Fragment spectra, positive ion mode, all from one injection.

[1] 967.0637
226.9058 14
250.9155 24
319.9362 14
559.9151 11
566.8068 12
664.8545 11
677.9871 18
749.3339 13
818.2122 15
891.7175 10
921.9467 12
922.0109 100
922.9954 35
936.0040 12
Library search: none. Formula: undetermined. Mass differences fit C2H7N to 922.0109. Retention 2.6 min.

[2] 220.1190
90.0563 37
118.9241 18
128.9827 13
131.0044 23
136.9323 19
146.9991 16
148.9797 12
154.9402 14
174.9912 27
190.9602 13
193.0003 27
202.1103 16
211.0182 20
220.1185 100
[M+H]+ of C9H17NO5; best candidate, uncertain: pantothenic acid, CC(C)(CO)C(O)C(=O)NCCC(=O)O. Much of the strong signal is not assigned to this ion. Retention 2.7 min.

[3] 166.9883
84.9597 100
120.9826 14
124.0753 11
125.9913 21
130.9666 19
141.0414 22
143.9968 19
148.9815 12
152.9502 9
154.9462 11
Likely inorganic or metal-containing ion. Retention 2.7 min.

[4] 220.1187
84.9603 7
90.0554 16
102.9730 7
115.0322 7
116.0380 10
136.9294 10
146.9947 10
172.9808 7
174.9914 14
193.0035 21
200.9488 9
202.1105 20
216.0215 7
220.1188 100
Best ion formula, uncertain: C9H18NO5+. Retention 2.7 min.

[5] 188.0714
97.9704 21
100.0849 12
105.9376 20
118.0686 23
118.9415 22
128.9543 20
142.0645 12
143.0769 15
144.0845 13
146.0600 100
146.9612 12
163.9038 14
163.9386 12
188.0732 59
Best ion formula, uncertain: C11H10NO2+. Much of the strong signal is not assigned to this ion. Retention 2.8 min.

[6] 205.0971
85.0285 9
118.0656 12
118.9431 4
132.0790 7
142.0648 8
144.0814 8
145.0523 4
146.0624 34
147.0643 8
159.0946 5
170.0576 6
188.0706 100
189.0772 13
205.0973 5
Likely Tryptophan, NC(Cc1c[nH]c2ccccc12)C(=O)O (C11H12N2O2, [M+H]+). This scan alone may not settle the call. Retention 2.8 min.
Structure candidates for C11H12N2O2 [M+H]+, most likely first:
Tryptophan, NC(Cc1c[nH]c2ccccc12)C(=O)O: 0.79
something else: 0.21
Peak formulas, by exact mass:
85.0285 C4H5O2+
118.0656 C8H8N+
144.0814 C10H10N+
188.0706 C11H10NO2+
205.0973 precursor

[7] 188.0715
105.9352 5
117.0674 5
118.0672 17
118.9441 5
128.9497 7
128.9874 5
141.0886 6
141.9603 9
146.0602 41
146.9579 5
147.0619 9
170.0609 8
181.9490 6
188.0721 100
Composition C11H10NO2+; not identified further. Retention 2.8 min.

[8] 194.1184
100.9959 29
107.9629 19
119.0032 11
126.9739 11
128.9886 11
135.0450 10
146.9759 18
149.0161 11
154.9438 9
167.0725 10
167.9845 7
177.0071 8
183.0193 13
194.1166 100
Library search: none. Formula: undetermined. Mass differences fit C3H9N to 135.0450. Retention 2.8 min.

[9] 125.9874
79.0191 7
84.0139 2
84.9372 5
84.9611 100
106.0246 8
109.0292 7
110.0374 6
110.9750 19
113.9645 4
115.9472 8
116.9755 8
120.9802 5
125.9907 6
Likely inorganic or metal-containing ion. Retention 2.8 min.

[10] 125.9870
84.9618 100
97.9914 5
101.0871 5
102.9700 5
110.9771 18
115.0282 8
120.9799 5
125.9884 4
Likely inorganic or metal-containing ion. Retention 2.8 min.

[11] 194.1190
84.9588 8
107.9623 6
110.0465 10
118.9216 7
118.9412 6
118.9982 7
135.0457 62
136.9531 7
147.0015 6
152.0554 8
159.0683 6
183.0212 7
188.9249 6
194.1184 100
Best ion formula, uncertain: C11H16NO2+. This scan alone may not settle the call. Retention 2.8 min.

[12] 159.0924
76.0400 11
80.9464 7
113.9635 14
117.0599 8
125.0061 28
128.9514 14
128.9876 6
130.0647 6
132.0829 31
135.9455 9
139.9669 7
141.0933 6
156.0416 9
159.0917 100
Best ion formula, uncertain: C10H11N2+. This scan alone may not settle the call. Retention 2.9 min.

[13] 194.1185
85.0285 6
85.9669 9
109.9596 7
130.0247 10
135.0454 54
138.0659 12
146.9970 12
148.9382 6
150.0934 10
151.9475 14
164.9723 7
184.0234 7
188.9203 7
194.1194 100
Best ion formula, uncertain: C11H16NO2+. This scan alone may not settle the call. Retention 2.9 min.

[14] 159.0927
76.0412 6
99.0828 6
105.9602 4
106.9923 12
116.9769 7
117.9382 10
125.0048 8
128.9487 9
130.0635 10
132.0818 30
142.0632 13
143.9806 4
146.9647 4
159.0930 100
Best ion formula, uncertain: C10H11N2+. This scan alone may not settle the call. Retention 2.9 min.

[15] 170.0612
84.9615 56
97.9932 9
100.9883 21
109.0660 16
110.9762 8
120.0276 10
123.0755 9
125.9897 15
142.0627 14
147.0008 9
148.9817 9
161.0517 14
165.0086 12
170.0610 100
Best ion formula, uncertain: C11H8NO+. This scan alone may not settle the call. Much of the strong signal is not assigned to this ion. Retention 2.9 min.

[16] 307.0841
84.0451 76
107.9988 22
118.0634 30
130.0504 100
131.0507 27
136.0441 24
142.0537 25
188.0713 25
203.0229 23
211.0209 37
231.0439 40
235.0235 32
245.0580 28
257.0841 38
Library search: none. Formula: undetermined. Small ions: 84.0451 C4H6NO+. Retention 2.9 min.

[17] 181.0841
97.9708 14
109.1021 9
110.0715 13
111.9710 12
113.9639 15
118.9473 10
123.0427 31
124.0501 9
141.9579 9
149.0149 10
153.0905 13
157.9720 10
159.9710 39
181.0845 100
Likely inorganic or metal-containing ion. This scan alone may not settle the call. Retention 2.9 min.

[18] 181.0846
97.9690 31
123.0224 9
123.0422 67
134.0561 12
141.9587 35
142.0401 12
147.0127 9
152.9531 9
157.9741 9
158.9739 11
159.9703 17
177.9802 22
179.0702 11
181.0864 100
Likely inorganic or metal-containing ion. This scan alone may not settle the call. Retention 2.9 min.

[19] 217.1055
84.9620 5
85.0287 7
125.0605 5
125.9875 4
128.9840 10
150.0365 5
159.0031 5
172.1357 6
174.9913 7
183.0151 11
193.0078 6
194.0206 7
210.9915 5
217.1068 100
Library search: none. Formula: undetermined. Small ions: 85.0287 C4H5O2+. Retention 3.0 min.

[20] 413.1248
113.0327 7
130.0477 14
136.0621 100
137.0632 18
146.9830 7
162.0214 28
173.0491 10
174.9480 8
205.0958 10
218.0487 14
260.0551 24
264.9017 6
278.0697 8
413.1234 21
C15H21N6O6S+; most likely C15H20N6O6S as [M+H]+. No structure assigned. Retention 3.0 min.
Structure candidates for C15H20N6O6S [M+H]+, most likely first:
CC(=O)NC(CSCC1OC(n2cnc3c(N)ncnc32)C(O)C1O)C(=O)O (in silico): 0.11
CC(=O)OC1C(O)C(CSCC(N)C(=O)O)OC1n1cnc2c(N)ncnc21 (in silico): 0.06
something else: 0.83
Peak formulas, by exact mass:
173.0491 C10H7NO2+•
413.1234 precursor

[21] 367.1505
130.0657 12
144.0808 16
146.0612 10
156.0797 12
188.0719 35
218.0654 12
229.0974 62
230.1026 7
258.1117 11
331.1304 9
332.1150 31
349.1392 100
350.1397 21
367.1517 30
Composition C17H23N2O7+; not identified further. Retention 3.0 min.
Peak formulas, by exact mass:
130.0657 C9H8N+
144.0808 C10H10N+
146.0612 C9H8NO+
188.0719 C11H10NO2+
229.0974 C13H13N2O2+
258.1117 C12H18O6+•
331.1304 C17H19N2O5+
332.1150 C17H18NO6+
367.1517 precursor

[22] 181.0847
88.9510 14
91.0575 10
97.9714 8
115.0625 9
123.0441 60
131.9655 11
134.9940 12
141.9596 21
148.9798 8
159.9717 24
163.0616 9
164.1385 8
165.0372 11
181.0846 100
Likely inorganic or metal-containing ion. This scan alone may not settle the call. Retention 3.0 min.

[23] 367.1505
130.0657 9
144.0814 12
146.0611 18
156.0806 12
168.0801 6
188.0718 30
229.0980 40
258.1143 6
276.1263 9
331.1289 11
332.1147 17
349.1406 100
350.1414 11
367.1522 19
Likely 1-beta-D-Glucopyranosyl-L-tryptophan, NC(Cc1cn(C2OC(CO)C(O)C(O)C2O)c2ccccc12)C(=O)O or a close isomer (C17H22N2O7, [M+H]+). Retention 3.0 min.
Structure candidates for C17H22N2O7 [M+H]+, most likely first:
Tryptophan 2-C-mannoside, NC(Cc1c(C2OC(CO)C(O)C(O)C2O)[nH]c2ccccc12)C(=O)O: 0.30
1-beta-D-Glucopyranosyl-L-tryptophan, NC(Cc1cn(C2OC(CO)C(O)C(O)C2O)c2ccccc12)C(=O)O: 0.22
O=C(O)C1Cc2c([nH]c3ccccc23)C(C(O)C(O)C(O)C(O)CO)N1: 0.03
something else: 0.45
Peak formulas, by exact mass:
130.0657 C9H8N+
144.0814 C10H10N+
146.0611 C9H8NO+
188.0718 C11H10NO2+
229.0980 C13H13N2O2+
258.1143 C15H16NO3+
276.1263 C15H18NO4+
331.1289 C17H19N2O5+
332.1147 C17H18NO6+
349.1406 C17H21N2O6+
367.1522 precursor

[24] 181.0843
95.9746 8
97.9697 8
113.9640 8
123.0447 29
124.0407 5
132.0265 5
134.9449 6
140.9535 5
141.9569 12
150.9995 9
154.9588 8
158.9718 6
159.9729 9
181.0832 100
Likely inorganic or metal-containing ion. This scan alone may not settle the call. Retention 3.0 min.

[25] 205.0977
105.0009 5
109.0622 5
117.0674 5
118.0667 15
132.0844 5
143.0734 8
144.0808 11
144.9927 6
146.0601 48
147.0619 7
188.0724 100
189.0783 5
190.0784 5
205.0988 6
Likely Tryptophan, NC(Cc1c[nH]c2ccccc12)C(=O)O (C11H12N2O2, [M+H]+). Retention 3.1 min.
Structure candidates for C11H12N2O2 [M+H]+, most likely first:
Tryptophan, NC(Cc1c[nH]c2ccccc12)C(=O)O: 0.80
something else: 0.20
Peak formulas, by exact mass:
117.0674 C4H9N2O2+
118.0667 C8H8N+
144.0808 C10H10N+
146.0601 C9H8NO+
188.0724 C11H10NO2+
205.0988 precursor

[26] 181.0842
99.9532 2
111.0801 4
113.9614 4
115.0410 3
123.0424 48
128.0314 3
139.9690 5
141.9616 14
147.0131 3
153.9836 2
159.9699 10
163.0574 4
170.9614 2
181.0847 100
Likely inorganic or metal-containing ion. This scan alone may not settle the call. Retention 3.1 min.

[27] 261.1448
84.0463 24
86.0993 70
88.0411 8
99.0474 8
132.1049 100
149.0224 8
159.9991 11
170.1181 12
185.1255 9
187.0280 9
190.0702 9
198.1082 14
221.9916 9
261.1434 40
Composition C11H21N2O5+; not identified further. Much of the strong signal is not assigned to this ion. Retention 3.1 min.

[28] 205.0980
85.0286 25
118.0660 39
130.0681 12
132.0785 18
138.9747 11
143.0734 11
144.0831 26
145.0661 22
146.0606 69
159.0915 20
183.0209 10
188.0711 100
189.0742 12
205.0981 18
C11H13N2O2+; most likely C11H12N2O2 as [M+H]+. No structure assigned. Retention 3.1 min.
Structure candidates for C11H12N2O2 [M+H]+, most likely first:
Tryptophan, NC(Cc1c[nH]c2ccccc12)C(=O)O: 0.26
2-amino-3-indolizin-1-ylpropanoic acid, NC(Cc1ccn2ccccc12)C(=O)O: 0.04
something else: 0.70
Peak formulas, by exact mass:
85.0286 C4H5O2+
118.0660 C8H8N+
143.0734 C10H9N+•
145.0661 C10H9O+
146.0606 C9H8NO+
188.0711 C11H10NO2+
205.0981 precursor

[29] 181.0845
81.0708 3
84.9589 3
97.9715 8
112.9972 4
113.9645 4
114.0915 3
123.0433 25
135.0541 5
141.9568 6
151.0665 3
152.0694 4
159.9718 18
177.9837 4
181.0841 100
Likely inorganic or metal-containing ion. This scan alone may not settle the call. Retention 3.1 min.

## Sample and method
Source: Mus musculus
MS platform: maXis 4G
Dose: undiluted
Setting: specific-pathogen-free
Extract: methanol
Material: portal vein blood plasma
Study: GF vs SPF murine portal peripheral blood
Keywords: blood, mouse, bile acids, portal, peripheral, SPF
